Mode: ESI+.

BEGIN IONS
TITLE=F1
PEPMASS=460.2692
69.030 4
107.083 7
107.089 3
119.086 95 C9H11+
135.075 8
135.081 41 C9H11O+
313.284 16
415.188 14
415.210 100 C24H31O6+ loss of C2H7N
END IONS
Ion formula probably C26H38NO6+. Retention time: 34.8 min.

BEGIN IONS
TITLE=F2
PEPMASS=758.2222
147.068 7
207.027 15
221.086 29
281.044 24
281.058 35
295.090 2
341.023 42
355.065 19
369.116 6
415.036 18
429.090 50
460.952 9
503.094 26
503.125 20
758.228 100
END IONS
Reads as siloxane background ion. A better scan would help confirm this. Retention time: 34.9 min.

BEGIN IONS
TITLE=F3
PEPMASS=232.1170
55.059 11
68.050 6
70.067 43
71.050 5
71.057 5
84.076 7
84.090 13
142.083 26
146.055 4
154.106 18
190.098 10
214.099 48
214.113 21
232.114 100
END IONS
Small ions: 71.050 C4H7O+, 68.050 C4H6N+. No confident formula. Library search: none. Retention time: 34.8 min.

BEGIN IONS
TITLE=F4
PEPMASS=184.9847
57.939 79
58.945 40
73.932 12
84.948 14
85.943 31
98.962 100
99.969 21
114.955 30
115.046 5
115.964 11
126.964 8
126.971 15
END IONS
Reads as inorganic or metal-containing ion. Retention time: 34.9 min.

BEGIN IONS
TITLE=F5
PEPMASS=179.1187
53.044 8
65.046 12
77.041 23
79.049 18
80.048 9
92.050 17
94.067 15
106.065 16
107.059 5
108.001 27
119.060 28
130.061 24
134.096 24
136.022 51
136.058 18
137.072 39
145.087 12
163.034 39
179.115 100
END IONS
Neutral losses: C3H6 to 137.072. Small ions: 119.060 C7H7N2+, 106.065 C7H8N+, 92.050 C6H6N+. No confident formula. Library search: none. Retention time: 34.9 min.

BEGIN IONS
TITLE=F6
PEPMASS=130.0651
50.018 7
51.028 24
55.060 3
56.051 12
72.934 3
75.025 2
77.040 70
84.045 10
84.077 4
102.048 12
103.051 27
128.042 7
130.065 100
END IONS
Composition C9H8N+; not identified further. Retention time: 34.8 min.

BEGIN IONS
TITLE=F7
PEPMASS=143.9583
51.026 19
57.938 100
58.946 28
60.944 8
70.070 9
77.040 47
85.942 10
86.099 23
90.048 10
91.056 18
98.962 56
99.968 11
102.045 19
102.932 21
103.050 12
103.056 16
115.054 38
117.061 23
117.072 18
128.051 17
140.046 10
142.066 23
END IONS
Neutral losses: CO2 to 99.968. No confident formula. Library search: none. Retention time: 34.8 min.

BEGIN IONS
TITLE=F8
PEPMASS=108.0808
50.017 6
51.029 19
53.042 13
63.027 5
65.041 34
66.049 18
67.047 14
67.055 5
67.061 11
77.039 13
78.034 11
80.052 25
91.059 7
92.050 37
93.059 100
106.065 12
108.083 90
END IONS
Neutral losses: CH5N to 77.039. Small ions: 106.065 C7H8N+, 92.050 C6H6N+, 78.034 C5H4N+, 77.039 C6H5+. No confident formula. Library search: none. Retention time: 34.8 min.

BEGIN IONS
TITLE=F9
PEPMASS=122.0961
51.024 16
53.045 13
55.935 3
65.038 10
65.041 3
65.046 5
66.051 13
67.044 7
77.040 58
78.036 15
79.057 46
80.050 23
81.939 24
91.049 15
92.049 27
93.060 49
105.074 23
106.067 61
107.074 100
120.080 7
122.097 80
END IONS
Likely formula C8H11N ([M+H]+, ion C8H12N+). Retention time: 34.9 min.

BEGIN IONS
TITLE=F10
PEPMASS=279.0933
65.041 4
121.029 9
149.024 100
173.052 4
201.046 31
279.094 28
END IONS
Composition C18H16OP+; not identified further. Much of the strong signal is not assigned to this ion. Retention time: 34.8 min.

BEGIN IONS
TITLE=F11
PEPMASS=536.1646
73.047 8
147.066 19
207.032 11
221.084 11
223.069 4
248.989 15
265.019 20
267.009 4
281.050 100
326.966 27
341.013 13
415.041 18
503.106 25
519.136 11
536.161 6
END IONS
Reads as siloxane background ion. Retention time: 34.8 min.

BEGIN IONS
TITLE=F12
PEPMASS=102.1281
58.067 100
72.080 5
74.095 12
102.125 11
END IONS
Ion formula probably C6H16N+. The call may need more than this one scan. Much of the strong signal is not assigned to this ion. Retention time: 34.9 min.

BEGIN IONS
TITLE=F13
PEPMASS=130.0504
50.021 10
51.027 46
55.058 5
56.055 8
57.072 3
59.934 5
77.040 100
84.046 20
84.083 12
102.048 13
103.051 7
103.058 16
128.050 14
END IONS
Composition C5H8NO3+; not identified further. Retention time: 34.8 min.

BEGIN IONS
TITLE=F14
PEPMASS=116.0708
57.937 31
68.047 6
68.053 13
70.065 100 C4H8N+ loss of CH2O2
END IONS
Likely Proline, O=C(O)C1CCCN1 or a close isomer (C5H9NO2, [M+H]+). Retention time: 34.8 min.
Structure candidates for C5H9NO2 [M+H]+, most likely first: Proline, O=C(O)C1CCCN1: 0.44; other: 0.56

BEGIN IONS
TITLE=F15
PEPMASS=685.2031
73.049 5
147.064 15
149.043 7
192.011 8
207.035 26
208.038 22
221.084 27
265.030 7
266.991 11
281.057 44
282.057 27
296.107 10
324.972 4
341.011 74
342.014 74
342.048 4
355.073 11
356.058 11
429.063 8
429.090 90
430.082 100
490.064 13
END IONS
Reads as siloxane background ion. A better scan would help confirm this. Retention time: 34.9 min.

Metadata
Source given for the study: vinegar
Instrument: Agilent 5977B,  TripleTOF5600
Sample metadata: material: commercial vinegar
Title: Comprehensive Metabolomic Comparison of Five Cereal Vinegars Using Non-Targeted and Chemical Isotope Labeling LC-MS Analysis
